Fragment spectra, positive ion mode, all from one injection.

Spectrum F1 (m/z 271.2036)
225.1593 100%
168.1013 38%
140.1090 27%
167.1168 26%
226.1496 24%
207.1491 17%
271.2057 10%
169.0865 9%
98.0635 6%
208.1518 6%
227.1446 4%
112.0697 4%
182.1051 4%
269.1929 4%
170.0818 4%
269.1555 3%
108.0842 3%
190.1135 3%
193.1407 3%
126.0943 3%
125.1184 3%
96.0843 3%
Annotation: Neutral losses: C2H6O to 225.1593. Candidate ion formulas, none certain: C14H27N2O3+, score 0.12. RT = 13.5 min

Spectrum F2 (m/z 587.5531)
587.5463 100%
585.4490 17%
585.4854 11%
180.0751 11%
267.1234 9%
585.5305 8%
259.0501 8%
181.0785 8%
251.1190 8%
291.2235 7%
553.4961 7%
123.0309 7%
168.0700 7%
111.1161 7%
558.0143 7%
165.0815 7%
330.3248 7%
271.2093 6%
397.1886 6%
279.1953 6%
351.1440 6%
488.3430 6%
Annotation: Tentative composition C36H72N2NaO2+. This ion alone may not settle the call. RT = 13.5 min

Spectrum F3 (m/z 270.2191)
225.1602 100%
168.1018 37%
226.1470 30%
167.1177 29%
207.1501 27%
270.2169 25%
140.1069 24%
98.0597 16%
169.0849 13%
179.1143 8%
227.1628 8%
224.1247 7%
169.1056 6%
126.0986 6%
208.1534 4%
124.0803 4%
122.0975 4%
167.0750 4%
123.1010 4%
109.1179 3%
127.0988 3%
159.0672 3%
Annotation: Neutral losses: C2H7N to 225.1602. Tentative composition C14H28N3O2+. RT = 13.6 min

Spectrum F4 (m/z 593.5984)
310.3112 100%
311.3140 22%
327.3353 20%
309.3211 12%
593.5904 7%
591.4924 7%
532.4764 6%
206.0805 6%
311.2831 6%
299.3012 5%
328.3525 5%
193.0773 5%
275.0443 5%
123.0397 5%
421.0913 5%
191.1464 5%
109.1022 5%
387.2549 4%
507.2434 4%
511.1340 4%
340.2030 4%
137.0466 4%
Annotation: Tentative composition C38H77N2O2+. Likely class: Fatty Acyls. RT = 13.6 min.
Ranked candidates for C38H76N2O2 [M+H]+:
CCCCCCCCCCCCCCCCCC(=O)NCCNC(=O)CCCCCCCCCCCCCCCCC 43%
none of these 57%

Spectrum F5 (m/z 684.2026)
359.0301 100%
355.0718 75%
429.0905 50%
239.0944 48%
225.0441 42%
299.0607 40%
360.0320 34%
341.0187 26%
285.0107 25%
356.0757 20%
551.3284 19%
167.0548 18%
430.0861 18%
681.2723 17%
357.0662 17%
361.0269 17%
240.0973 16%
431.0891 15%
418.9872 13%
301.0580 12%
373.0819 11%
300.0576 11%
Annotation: Reads as siloxane background ion. RT = 13.6 min

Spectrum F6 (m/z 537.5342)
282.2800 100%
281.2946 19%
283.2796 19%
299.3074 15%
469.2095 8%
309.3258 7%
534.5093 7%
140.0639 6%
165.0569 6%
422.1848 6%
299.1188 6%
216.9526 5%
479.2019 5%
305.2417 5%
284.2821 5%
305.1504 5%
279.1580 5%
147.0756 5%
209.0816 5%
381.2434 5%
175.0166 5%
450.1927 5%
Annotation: Tentatively N-[2-(hexadecanoylamino)ethyl]hexadecanamide, CCCCCCCCCCCCCCCC(=O)NCCNC(=O)CCCCCCCCCCCCCCC or a related isomer (C34H68N2O2, [M+H]+). This scan alone may not settle the call. RT = 13.7 min.
Ranked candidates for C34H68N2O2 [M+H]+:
N-[2-(hexadecanoylamino)ethyl]hexadecanamide, CCCCCCCCCCCCCCCC(=O)NCCNC(=O)CCCCCCCCCCCCCCC 70%
none of these 30%

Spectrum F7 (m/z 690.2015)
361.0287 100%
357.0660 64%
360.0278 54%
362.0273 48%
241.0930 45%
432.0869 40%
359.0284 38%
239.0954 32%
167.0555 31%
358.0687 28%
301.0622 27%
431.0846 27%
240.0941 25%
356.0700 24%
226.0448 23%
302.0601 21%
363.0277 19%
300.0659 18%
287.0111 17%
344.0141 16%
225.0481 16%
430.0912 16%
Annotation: Candidate ion formulas, none certain: C32H36NO16+, score 0.20. RT = 13.8 min

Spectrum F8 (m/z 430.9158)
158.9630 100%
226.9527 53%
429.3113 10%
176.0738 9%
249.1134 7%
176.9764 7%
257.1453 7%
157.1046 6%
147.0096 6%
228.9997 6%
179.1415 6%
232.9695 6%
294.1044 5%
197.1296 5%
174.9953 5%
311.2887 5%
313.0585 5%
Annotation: Reads as inorganic or metal-containing ion. RT = 14.1 min

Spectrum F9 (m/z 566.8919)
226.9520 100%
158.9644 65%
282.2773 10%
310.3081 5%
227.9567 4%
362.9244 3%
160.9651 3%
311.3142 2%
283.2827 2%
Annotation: Reads as inorganic or metal-containing ion. RT = 14.2 min

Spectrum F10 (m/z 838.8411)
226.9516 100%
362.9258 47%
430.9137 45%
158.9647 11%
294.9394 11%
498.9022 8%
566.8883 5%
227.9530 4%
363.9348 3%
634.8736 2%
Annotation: Probably not a sample metabolite as such: salt cluster ion, C12H8O20F6Na11+. RT = 14.2 min

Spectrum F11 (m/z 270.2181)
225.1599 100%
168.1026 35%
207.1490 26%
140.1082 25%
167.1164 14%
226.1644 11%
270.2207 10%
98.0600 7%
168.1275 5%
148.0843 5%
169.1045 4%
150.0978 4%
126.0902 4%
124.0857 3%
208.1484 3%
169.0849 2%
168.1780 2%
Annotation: Neutral losses: C2H7N to 225.1599. Likely formula C14H27N3O2 ([M+H]+, ion C14H28N3O2+). RT = 14.2 min

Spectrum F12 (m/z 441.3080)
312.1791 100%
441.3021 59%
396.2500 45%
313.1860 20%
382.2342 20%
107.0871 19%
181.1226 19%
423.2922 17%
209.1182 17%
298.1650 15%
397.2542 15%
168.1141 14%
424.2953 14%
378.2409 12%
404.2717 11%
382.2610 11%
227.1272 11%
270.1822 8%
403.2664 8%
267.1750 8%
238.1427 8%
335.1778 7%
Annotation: Neutral losses: C2H7N to 396.2500, C3H9N to 382.2342. Small ions: 107.0871 C8H11+. Candidate ion formulas, none certain: C22H41N4O5+, score 0.10. RT = 14.3 min

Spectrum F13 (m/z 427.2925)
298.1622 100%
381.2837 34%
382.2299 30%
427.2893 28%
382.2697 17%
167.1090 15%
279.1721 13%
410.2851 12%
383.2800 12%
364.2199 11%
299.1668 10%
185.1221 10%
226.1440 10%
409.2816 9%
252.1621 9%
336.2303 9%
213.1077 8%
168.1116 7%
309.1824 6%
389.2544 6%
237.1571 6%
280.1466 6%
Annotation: Neutral losses: CH3NO to 382.2697, CH2O2 to 381.2837. Candidate ion formulas, none certain: C21H39N4O5+, score 0.18. RT = 14.3 min

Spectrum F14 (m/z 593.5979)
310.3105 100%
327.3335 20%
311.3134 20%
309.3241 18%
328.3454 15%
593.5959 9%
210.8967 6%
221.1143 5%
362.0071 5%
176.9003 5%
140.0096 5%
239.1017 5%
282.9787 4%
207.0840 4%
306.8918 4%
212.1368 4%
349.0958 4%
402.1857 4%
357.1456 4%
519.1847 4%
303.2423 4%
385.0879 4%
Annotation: Tentative composition C38H77N2O2+. RT = 14.3 min.
Ranked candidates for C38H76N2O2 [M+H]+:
CCCCCCCCCCCCCCCCCC(=O)NCCNC(=O)CCCCCCCCCCCCCCCCC 43%
CC(C)CCCCCCCCCCCCCCC(=O)NCCNC(=O)CCCCCCCCCCCCCCC(C)C 4%
none of these 53%

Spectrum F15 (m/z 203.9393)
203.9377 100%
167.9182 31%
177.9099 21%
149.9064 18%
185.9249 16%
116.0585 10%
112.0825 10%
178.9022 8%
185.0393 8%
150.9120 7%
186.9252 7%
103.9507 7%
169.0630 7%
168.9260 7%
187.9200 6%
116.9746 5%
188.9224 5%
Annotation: Reads as inorganic or metal-containing ion. This scan alone may not settle the call. RT = 15.8 min

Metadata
Organism listed for the study: Colostethus panamansis
Instrument: maXis
Extract: ethyl acetate
Setting: ventral skin
Medium: R2A broth
Dataset: 3D molecular cartography of the Panamanian rocket frog Colostethus panamansis (Dendrobatidae)
